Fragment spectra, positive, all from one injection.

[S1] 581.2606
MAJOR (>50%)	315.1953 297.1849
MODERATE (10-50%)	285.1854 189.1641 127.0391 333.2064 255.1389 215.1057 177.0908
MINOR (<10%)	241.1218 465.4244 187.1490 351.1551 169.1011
Likely formula C29H40O12 ([M+H]+, ion C29H41O12+). Retention 350 s.
Peak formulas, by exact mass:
- 127.0391 C6H7O3+
- 169.1011 C13H13+
- 177.0908 C11H13O2+
- 187.1490 C14H19+
- 189.1641 C14H21+
- 241.1218 C16H17O2+
- 255.1389 C17H19O2+
- 285.1854 C19H25O2+
- 297.1849 C20H25O2+
- 315.1953 C20H27O3+
- 333.2064 C20H29O4+

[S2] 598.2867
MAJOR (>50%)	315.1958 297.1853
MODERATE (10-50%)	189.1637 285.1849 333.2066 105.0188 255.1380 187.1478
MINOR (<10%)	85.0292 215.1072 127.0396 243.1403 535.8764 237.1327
Likely formula C29H40O12 ([M+NH4]+, ion C29H44NO12+). Class: Prenol lipids. Retention 350 s.
Peak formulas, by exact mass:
- 85.0292 C4H5O2+
- 105.0188 C3H5O4+
- 127.0396 C6H7O3+
- 187.1478 C14H19+
- 189.1637 C14H21+
- 215.1072 C14H15O2+
- 237.1327 C10H21O6+
- 255.1380 C17H19O2+
- 285.1849 C19H25O2+
- 297.1853 C20H25O2+
- 315.1958 C20H27O3+
- 333.2066 C20H29O4+

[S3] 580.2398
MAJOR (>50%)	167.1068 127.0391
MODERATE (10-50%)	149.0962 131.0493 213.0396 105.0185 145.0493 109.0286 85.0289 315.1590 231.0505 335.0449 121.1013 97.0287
Tentative composition C28H38NO12+. Retention 396 s.
Peak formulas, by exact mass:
- 85.0289 C4H5O2+
- 97.0287 C5H5O2+
- 105.0185 C3H5O4+
- 109.0286 C6H5O2+
- 121.1013 C9H13+
- 127.0391 C6H7O3+
- 131.0493 C9H7O+
- 145.0493 C6H9O4+
- 149.0962 C10H13O+
- 167.1068 C10H15O2+
- 213.0396 C9H9O6+
- 231.0505 C9H11O7+
- 315.1590 C19H23O4+

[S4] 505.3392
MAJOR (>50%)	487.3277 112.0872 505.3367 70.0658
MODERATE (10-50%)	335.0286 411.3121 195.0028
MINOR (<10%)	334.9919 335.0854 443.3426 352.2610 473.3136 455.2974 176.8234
Tentative composition C27H45N4O5+. Retention 398 s.
Peak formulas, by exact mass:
- 70.0658 C4H8N+
- 112.0872 C5H10N3+
- 473.3136 C26H41N4O4+ (loss of CH4O)
- 487.3277 C27H43N4O4+ (loss of H2O)
- 505.3367 precursor

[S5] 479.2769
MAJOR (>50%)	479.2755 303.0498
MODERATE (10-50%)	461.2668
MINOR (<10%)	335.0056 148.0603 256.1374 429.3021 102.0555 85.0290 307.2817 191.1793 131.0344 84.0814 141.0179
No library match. Formula: undetermined. Mass differences fit H2O to 461.2668. Small ions: 102.0555 C4H8NO2+, 85.0290 C4H5O2+. Retention 402 s.

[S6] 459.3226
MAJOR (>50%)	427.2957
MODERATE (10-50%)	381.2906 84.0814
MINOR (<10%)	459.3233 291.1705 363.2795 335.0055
Tentative composition C27H43N2O4+. Retention 406 s.
Peak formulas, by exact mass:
- 84.0814 C5H10N+
- 291.1705 C16H23N2O3+
- 381.2906 C25H37N2O+ (loss of C2H6O3)
- 427.2957 C26H39N2O3+ (loss of CH4O)
- 459.3233 precursor

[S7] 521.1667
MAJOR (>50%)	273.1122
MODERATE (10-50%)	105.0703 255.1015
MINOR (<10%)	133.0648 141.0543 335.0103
Tentative composition C25H29O12+. Retention 407 s.
Peak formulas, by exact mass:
- 105.0703 C8H9+
- 133.0648 C9H9O+
- 141.0543 C7H9O3+
- 255.1015 C16H15O3+
- 273.1122 C16H17O4+

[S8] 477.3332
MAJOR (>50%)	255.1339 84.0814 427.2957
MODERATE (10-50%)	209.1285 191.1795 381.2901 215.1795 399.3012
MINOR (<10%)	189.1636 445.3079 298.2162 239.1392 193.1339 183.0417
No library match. Ranked ion formulas (unconfirmed): C27H45N2O5+ (score 0.70, explains 94%). If right, neutral C27H44N2O5, [M+H]+. Assuming C27H45N2O5+: fragment formulas: 445.3079 C26H41N2O4+, 427.2957 C26H39N2O3+, 399.3012 C25H39N2O2+, 381.2901 C25H37N2O+, 298.2162 C20H28NO+, 255.1339 C12H19N2O4+, 239.1392 C12H19N2O3+, 215.1795 C16H23+, 209.1285 C11H17N2O2+, 193.1339 C11H17N2O+, 191.1795 C14H23+, 189.1636 C14H21+, 84.0814 C5H10N+. Retention 420 s.

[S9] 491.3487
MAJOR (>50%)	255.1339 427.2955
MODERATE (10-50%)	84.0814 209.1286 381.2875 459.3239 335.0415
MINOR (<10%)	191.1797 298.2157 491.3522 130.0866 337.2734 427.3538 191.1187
Tentative composition C28H47N2O5+. Retention 425 s.
Peak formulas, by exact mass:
- 84.0814 C5H10N+
- 130.0866 C6H12NO2+
- 191.1797 C14H23+
- 209.1286 C11H17N2O2+
- 255.1339 C12H19N2O4+
- 298.2157 C20H28NO+
- 337.2734 C21H37O3+
- 381.2875 C22H39NO4+•
- 427.2955 C26H39N2O3+ (loss of C2H8O2)
- 459.3239 C27H43N2O4+ (loss of CH4O)
- 491.3522 precursor

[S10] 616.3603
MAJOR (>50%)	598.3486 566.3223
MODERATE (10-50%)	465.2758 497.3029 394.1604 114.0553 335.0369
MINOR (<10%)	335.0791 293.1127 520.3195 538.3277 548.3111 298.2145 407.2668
Tentative composition C36H51NNaO6+. Another ion of the same compound would help confirm this. Retention 428 s.
Peak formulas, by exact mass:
- 114.0553 C5H8NO2+
- 298.2145 C18H29NNaO+
- 465.2758 C31H38NaO2+
- 497.3029 C32H42NaO3+
- 538.3277 C34H45NNaO3+ (loss of C2H6O3)
- 598.3486 C36H49NNaO5+ (loss of H2O)

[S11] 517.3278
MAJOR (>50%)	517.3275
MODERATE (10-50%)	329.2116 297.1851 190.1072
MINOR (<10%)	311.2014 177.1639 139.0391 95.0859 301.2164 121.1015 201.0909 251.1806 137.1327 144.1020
Tentative composition C29H45N2O6+. Retention 438 s.
Chance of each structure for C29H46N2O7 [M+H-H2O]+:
- C=C1C(=O)C23C(OC)CC4C(C)(C)CCCC4(COC(C)=O)C2C(O)CC1C3OC(=O)C(N)CCCCN: 0.38
- something else: 0.62
Peak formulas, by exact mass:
- 95.0859 C7H11+
- 121.1015 C9H13+
- 137.1327 C10H17+
- 139.0391 C7H7O3+
- 144.1020 C7H14NO2+
- 177.1639 C13H21+
- 190.1072 C8H16NO4+
- 201.0909 C13H13O2+
- 251.1806 C19H23+
- 297.1851 C20H25O2+
- 301.2164 C20H29O2+
- 311.2014 C21H27O2+
- 329.2116 C21H29O3+
- 517.3275 precursor

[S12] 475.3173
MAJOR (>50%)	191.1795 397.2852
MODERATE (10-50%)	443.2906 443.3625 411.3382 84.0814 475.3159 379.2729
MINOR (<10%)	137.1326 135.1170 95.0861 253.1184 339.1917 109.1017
Tentative composition C27H43N2O5+. Retention 439 s.
Peak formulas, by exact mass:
- 84.0814 C5H10N+
- 95.0861 C7H11+
- 109.1017 C8H13+
- 135.1170 C10H15+
- 137.1326 C10H17+
- 191.1795 C14H23+
- 253.1184 C12H17N2O4+
- 339.1917 C17H27N2O5+
- 379.2729 C25H35N2O+ (loss of C2H8O4)
- 397.2852 C25H37N2O2+ (loss of C2H6O3)
- 443.2906 C26H39N2O4+ (loss of CH4O)
- 475.3159 precursor

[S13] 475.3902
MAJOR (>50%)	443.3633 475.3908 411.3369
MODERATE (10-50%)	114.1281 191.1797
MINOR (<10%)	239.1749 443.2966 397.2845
Likely formula C29H50N2O3 ([M+H]+, ion C29H51N2O3+). Retention 440 s.
Peak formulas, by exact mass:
- 114.1281 C7H16N+
- 191.1797 C14H23+
- 239.1749 C13H23N2O2+
- 411.3369 C27H43N2O+ (loss of C2H8O2)
- 443.3633 C28H47N2O2+ (loss of CH4O)
- 475.3908 precursor

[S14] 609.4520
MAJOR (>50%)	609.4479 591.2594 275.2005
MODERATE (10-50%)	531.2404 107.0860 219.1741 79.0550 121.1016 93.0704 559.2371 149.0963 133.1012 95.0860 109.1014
Tentative composition C39H61O5+. Retention 448 s.
Peak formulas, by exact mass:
- 79.0550 C6H7+
- 93.0704 C7H9+
- 95.0860 C7H11+
- 107.0860 C8H11+
- 109.1014 C8H13+
- 121.1016 C9H13+
- 133.1012 C10H13+
- 149.0963 C10H13O+
- 219.1741 C15H23O+
- 275.2005 C18H27O2+
- 609.4479 precursor

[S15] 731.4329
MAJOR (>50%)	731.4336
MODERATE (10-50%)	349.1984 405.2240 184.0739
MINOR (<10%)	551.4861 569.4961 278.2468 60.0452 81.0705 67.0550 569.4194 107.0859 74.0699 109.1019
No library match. Formula: undetermined. Small ions: 109.1019 C8H13+, 107.0859 C8H11+, 81.0705 C6H9+, 67.0550 C5H7+, 60.0452 C2H6NO+. Retention 460 s.

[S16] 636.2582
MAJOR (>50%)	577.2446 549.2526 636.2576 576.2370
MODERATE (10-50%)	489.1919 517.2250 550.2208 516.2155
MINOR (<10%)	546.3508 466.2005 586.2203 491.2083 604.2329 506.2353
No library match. Ranked ion formulas (unconfirmed): C38H38NO8+ (score 0.61, explains 91%); C30H42N3O10S+ (score 0.11, explains 96%). If right, neutral C38H37NO8, [M+H]+. Assuming C38H38NO8+: fragments: 604.2329 C37H34NO7+, 586.2203 C37H32NO6+, 576.2370 C36H34NO6+, 550.2208 C34H32NO6+, 516.2155 C34H30NO4+, 506.2353 C33H32NO4+, 491.2083 C29H31O7+, 489.1919 C29H29O7+, 466.2005 C30H28NO4+. Mass differences fit C2H4O2 to 576.2370. Retention 470 s.

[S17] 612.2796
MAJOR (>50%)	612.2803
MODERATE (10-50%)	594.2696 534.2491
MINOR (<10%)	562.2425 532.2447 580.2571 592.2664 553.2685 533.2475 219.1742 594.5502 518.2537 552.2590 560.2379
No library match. Ranked ion formulas (unconfirmed): C33H41F2N3O4P+ (score 0.32, explains 89%); C34H41ClF2N3O3+ (score 0.32, explains 89%). Mass differences fit H2O to 594.2696. Retention 481 s.

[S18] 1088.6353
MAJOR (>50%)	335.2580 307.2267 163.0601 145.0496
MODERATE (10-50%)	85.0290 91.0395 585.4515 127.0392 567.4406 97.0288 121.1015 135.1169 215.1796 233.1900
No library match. Formula: undetermined. Small ions: 135.1169 C10H15+, 127.0392 C6H7O3+, 121.1015 C9H13+, 97.0288 C5H5O2+, 91.0395 C3H7O3+, 85.0290 C4H5O2+. Retention 494 s.

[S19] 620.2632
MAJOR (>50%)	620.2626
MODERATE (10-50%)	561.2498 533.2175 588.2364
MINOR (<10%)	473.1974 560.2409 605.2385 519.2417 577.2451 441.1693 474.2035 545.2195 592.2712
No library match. Ranked ion formulas (unconfirmed): C38H38NO7+ (score 0.16, explains 95%). Mass differences fit CH4O to 588.2364, C2H4O2 to 560.2409. Retention 506 s.

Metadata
Source: Elettaria cardamomum
MS platform: Orbitrap Fusion
Setting: botanical garden, adult live plants
Material: leaf
Title: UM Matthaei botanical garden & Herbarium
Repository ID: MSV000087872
